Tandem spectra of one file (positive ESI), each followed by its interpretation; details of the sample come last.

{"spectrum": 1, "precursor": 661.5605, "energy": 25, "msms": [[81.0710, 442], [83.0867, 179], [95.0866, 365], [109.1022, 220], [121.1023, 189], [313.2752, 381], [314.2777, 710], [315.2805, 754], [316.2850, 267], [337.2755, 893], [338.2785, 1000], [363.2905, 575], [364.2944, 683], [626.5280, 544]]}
Ion formula C41H74NO5+; adduct and structure open. Class: Glycerolipids. What was isolated is the M+1 isotope of that ion. RT 656 s.

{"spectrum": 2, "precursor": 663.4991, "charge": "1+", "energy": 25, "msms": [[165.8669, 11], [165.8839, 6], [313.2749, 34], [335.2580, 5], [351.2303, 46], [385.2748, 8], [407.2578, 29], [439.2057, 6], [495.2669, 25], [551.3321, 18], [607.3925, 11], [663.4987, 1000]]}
Ion formula C41H68NaO5+; adduct and structure open. RT 657 s.

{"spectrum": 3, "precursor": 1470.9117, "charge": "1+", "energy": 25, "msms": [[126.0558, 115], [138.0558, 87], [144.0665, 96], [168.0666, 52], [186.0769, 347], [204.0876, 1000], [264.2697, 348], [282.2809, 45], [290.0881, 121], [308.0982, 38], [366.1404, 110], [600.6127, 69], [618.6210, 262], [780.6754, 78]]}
Low-mass fragments fit 144.0665 C6H10NO3+, 138.0558 C7H8NO2+, 126.0558 C6H8NO2+. RT 678 s.

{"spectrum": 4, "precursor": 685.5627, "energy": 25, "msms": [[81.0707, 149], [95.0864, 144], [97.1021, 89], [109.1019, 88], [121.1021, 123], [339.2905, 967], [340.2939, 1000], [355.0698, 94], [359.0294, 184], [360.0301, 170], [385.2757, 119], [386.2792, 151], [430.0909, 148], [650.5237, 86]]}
Ion formula probably C43H74NO5+. What was isolated is the M+1 isotope of that ion. RT 657 s.

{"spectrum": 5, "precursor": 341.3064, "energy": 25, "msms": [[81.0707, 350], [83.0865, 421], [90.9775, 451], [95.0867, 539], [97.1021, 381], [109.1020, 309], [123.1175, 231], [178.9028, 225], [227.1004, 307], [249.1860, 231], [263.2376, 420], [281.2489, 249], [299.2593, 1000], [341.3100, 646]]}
Neutral losses: C3H6 to 299.2593. Low-mass fragments fit 123.1175 C9H15+, 109.1020 C8H13+, 97.1021 C7H13+, 95.0867 C7H11+, 83.0865 C6H11+, 81.0707 C6H9+. RT 670 s.

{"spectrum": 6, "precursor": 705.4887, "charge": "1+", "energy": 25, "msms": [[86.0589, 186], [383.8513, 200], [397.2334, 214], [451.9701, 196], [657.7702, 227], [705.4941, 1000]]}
Ion formula C43H70KO5+; adduct and structure open. Another ion of the same compound would help confirm this. RT 656 s.

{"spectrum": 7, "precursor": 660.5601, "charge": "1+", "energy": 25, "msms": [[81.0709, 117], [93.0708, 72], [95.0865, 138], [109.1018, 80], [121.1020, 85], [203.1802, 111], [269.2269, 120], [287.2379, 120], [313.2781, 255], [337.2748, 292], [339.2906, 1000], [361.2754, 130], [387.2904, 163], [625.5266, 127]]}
Ion formula C41H74NO5+; adduct and structure open. RT 677 s.

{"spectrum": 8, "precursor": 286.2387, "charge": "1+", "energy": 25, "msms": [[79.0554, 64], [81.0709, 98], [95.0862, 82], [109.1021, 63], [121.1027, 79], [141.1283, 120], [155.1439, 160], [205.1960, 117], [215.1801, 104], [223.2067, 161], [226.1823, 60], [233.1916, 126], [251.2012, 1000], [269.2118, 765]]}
Likely formula C16H28O3 ([M+NH4]+, ion C16H32NO3+). RT 658 s.

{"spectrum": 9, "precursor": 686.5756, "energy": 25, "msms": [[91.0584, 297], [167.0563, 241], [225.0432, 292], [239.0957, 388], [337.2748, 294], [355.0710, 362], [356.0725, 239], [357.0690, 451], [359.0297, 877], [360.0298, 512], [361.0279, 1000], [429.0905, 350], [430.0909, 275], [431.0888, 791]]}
Ion formula probably C43H76NO5+. The spectrum may be mixed. RT 676 s.

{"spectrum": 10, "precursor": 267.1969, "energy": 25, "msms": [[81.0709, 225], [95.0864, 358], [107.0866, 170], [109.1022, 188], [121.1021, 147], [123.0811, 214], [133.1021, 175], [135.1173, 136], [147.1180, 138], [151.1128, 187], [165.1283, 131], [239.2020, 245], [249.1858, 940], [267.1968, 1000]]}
Ion formula C16H27O3+; adduct and structure open. RT 662 s.
Annotated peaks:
267.1968 precursor
239.2020 C15H27O2+ (loss of CO)
165.1283 C11H17O+ (loss of C5H10O2)
151.1128 C10H15O+ (loss of C6H12O2)
147.1180 C11H15+ (loss of C5H12O3)
135.1173 C10H15+ (loss of C6H12O3)
133.1021 C10H13+ (loss of C6H14O3)
123.0811 C8H11O+ (loss of C8H16O2)
121.1021 C9H13+ (loss of C7H14O3)
109.1022 C8H13+ (loss of C8H14O3)
107.0866 C8H11+ (loss of C8H16O3)
95.0864 C7H11+ (loss of C9H16O3)
81.0709 C6H9+ (loss of C10H18O3)

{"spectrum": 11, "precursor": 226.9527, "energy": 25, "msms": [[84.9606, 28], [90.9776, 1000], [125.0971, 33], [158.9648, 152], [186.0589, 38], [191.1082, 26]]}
Likely salt cluster ion: C3HO4F3Na3+. RT 667 s.

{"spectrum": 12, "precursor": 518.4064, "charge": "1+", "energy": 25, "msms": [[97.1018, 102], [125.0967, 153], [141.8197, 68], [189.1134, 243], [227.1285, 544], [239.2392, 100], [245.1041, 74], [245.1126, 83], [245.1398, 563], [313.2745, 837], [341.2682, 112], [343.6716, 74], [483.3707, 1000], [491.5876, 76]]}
Ion formula probably C28H56NO7+. RT 670 s.
Annotated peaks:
483.3707 C28H51O6+ (loss of H2O + NH3)
245.1398 C12H21O5+
245.1041 C11H17O6+
239.2392 C16H31O+
189.1134 C9H17O4+
125.0967 C8H13O+
97.1018 C7H13+

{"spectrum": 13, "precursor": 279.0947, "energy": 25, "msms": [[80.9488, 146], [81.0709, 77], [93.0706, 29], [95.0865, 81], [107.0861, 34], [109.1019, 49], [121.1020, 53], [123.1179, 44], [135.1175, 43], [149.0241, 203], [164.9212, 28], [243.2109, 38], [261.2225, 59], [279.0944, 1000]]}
Ion formula probably C18H16OP+. This scan alone may not settle the call. The spectrum may be mixed. RT 663 s.

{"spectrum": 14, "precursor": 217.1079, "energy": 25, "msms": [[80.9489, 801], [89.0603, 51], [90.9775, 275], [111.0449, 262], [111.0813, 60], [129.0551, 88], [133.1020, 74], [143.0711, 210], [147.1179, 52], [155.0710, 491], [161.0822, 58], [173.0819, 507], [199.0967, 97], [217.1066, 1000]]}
Low-mass fragments fit 161.0822 C7H13O4+, 147.1179 C11H15+, 111.0813 C7H11O+, 111.0449 C6H7O2+, 89.0603 C4H9O2+. RT 672 s.

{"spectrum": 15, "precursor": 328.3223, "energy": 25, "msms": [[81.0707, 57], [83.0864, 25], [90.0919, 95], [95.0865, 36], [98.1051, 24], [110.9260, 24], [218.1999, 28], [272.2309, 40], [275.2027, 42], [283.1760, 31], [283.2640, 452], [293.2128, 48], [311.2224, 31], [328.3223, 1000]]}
Ion formula probably C20H42NO2+. This spectrum alone may not be enough to confirm it. RT 663 s.

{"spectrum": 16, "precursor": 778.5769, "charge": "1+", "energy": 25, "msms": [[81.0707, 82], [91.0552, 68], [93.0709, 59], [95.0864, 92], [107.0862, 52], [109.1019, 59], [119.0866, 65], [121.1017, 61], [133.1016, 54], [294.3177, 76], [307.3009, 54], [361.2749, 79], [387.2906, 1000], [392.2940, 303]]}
Ion formula C45H81NO7P+; adduct and structure open. RT 670 s.

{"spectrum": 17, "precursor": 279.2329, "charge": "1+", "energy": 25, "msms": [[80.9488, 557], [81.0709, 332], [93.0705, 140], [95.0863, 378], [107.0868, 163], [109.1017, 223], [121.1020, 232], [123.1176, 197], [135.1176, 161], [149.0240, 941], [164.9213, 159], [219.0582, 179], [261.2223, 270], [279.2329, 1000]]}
Ion formula C18H31O2+; adduct and structure open. Class: Fatty Acyls. The spectrum may be mixed. RT 658 s.
Annotated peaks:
279.2329 precursor
135.1176 C10H15+ (loss of C8H16O2)
123.1176 C9H15+ (loss of C9H16O2)
121.1020 C9H13+ (loss of C9H18O2)
109.1017 C8H13+ (loss of C10H18O2)
107.0868 C8H11+ (loss of C10H20O2)
95.0863 C7H11+ (loss of C11H20O2)
93.0705 C7H9+ (loss of C11H22O2)
81.0709 C6H9+ (loss of C12H22O2)

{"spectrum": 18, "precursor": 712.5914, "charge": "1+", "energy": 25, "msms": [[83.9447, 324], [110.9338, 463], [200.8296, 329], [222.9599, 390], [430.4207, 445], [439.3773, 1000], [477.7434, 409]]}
Ion formula C45H78NO5+; adduct and structure open. This scan alone may not settle the call. Much of the strong signal is not assigned to this ion. RT 659 s.

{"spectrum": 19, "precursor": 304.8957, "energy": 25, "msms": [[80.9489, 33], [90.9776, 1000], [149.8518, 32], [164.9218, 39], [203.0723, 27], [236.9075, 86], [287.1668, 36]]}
Likely inorganic or metal-containing ion. This scan alone may not settle the call. RT 667 s.

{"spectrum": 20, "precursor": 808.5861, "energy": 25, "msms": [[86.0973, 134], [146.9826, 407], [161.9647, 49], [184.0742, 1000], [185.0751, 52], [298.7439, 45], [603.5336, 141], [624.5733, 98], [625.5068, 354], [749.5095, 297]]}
Ion formula probably C44H84NNaO8P+. This scan alone may not settle the call. RT 673 s.
Annotated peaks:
624.5733 C40H75NNaO2+ (loss of C4H9O6P)
146.9826 C2H5NaO4P+
86.0973 C5H12N+

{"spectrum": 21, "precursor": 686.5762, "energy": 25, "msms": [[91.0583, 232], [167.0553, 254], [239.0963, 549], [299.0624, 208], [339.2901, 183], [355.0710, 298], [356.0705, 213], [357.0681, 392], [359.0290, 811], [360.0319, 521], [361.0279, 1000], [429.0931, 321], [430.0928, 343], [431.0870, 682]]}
Ion formula C43H76NO5+; adduct and structure open. This scan alone may not settle the call. RT 654 s.

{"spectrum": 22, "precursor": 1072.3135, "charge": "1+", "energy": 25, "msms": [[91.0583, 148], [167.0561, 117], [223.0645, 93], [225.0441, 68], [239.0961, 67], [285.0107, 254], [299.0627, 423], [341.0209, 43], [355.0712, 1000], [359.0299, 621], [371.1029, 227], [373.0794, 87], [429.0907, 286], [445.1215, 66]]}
Likely siloxane background ion. RT 656 s.

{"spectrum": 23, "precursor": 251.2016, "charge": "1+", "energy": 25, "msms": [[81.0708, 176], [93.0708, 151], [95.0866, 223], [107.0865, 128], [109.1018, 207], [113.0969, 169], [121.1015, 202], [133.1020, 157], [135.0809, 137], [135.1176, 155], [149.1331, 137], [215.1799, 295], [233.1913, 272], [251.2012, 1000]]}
Ion formula C16H27O2+; adduct and structure open. RT 658 s.
Annotated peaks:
251.2012 precursor
233.1913 C16H25O+ (loss of H2O)
149.1331 C11H17+ (loss of C5H10O2)
135.1176 C10H15+ (loss of C6H12O2)
135.0809 C9H11O+ (loss of C7H16O)
133.1020 C10H13+ (loss of C6H14O2)
121.1015 C9H13+ (loss of C7H14O2)
113.0969 C7H13O+ (loss of C9H14O)
109.1018 C8H13+ (loss of C8H14O2)
107.0865 C8H11+ (loss of C8H16O2)
95.0866 C7H11+ (loss of C9H16O2)
93.0708 C7H9+ (loss of C9H18O2)
81.0708 C6H9+ (loss of C10H18O2)

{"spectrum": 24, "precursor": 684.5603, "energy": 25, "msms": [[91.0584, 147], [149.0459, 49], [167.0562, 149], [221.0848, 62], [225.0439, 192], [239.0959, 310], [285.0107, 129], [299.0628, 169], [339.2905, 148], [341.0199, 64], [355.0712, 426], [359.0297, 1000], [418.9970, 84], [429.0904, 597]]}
Likely siloxane background ion. The spectrum may be mixed. RT 664 s.

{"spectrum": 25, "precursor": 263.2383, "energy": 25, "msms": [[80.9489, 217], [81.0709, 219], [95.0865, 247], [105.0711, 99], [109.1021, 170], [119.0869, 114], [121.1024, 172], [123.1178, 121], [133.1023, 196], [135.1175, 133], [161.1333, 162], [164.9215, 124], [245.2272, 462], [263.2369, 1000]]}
Low-mass fragments fit 161.1333 C12H17+, 135.1175 C10H15+, 133.1023 C10H13+, 123.1178 C9H15+, 121.1024 C9H13+, 119.0869 C9H11+, 109.1021 C8H13+, 105.0711 C8H9+, 95.0865 C7H11+, 81.0709 C6H9+. RT 672 s.

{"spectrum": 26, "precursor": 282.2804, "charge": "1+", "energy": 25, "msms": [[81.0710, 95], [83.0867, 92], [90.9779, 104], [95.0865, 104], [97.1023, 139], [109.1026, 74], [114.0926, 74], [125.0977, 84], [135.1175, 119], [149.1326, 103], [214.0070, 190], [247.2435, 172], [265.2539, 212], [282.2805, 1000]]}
Ion formula C18H36NO+; adduct and structure open. RT 667 s.
Annotated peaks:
282.2805 precursor
265.2539 C18H33O+ (loss of NH3)
247.2435 C18H31+ (loss of H2O + NH3)
135.1175 C10H15+ (loss of C8H21NO)
125.0977 C8H13O+ (loss of C10H23N)
114.0926 C6H12NO+ (loss of C12H24)
109.1026 C8H13+ (loss of C10H23NO)
97.1023 C7H13+ (loss of C11H23NO)
95.0865 C7H11+ (loss of C11H25NO)
83.0867 C6H11+ (loss of C12H25NO)
81.0710 C6H9+

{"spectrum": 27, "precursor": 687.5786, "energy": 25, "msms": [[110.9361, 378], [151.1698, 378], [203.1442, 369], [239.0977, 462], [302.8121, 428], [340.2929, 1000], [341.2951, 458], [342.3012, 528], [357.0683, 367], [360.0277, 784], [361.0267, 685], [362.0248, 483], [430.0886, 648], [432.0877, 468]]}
Ion formula C43H76NO5+; adduct and structure open. What was isolated is the M+1 isotope of that ion. RT 657 s.

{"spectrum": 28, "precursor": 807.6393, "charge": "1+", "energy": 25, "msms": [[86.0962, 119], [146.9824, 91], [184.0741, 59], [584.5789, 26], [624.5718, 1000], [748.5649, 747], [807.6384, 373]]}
Tentatively the lipid SM 40:2;O2 (C45H89N2O6P, [M+Na]+). RT 678 s.
Annotated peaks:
807.6384 precursor
748.5649 C42H80NNaO6P+ (loss of C3H9N)
624.5718 C40H75NNaO2+ (loss of C5H14NO4P)
146.9824 C2H5NaO4P+
86.0962 C5H12N+

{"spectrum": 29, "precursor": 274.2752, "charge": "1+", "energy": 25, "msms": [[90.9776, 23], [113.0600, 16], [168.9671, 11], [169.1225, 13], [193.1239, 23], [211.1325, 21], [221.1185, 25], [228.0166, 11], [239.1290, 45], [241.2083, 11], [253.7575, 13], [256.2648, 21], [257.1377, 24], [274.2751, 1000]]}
Ion formula probably C16H36NO2+. RT 655 s.

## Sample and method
Organism or sample type: Mus musculus
Instrument: Thermo Q Exactive Plus Orbitrap
Treatment: high-fat diet
Genotype: LBP overexpression knock-in (LBP KI/KI)
Time: 16 weeks
Method: positive mode, reversed phase C18
Material: liver
Study: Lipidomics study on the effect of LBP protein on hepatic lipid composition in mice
